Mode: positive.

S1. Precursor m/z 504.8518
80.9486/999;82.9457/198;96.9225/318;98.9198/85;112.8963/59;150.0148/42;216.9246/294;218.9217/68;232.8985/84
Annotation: Likely inorganic or metal-containing ion.

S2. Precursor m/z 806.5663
184.0742/999 "C5H15NO4P+";185.0774/35;782.5705/38
Annotation: Ion formula probably C46H81NO8P+.

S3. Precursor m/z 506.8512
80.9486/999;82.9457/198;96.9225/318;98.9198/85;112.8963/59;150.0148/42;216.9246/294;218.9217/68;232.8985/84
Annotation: Likely inorganic or metal-containing ion.

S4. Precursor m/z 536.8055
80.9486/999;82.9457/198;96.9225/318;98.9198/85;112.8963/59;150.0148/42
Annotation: Likely inorganic or metal-containing ion.

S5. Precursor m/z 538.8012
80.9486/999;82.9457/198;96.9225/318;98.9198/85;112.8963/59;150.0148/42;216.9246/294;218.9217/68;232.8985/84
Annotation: Likely inorganic or metal-containing ion.

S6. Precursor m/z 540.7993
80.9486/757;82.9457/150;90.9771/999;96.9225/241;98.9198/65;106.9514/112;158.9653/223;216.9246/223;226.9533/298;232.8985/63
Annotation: Likely inorganic or metal-containing ion.

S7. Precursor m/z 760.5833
184.0741/999 "C5H15NO4P+";185.0773/38;707.1765/42
Annotation: C42H83NO8P+; most likely C42H82NO8P as [M+H]+. No structure assigned. Likely class: Glycerophospholipids.

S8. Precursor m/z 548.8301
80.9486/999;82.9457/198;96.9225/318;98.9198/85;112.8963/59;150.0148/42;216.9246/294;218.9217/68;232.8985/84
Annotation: Likely inorganic or metal-containing ion.
